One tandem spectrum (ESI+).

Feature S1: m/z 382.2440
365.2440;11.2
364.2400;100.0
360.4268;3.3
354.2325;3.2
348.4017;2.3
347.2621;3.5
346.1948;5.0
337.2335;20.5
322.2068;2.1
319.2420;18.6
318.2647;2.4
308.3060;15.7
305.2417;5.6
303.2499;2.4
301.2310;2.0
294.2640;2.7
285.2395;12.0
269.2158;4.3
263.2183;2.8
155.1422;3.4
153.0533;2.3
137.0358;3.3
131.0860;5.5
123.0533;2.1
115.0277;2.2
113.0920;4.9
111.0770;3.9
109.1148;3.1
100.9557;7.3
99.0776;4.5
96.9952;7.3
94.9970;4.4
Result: Ion formula probably C17H36NO8+. This ion alone may not settle the call. Some main peaks are unassigned, so the spectrum may be mixed. Retention time: 3.2 min.

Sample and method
Sample origin: Homo sapiens
Instrument: LTQ Orbitrap Velos
Preparation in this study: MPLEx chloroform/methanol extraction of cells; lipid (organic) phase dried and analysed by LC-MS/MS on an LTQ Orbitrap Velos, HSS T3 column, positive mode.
This injection: time: 24 h; material: primary lung fibroblasts; method: lipidomics LC-MS/MS, positive mode, HSS T3, LTQ Orbitrap Velos; treatment: icMERS-CoV infection
Dataset: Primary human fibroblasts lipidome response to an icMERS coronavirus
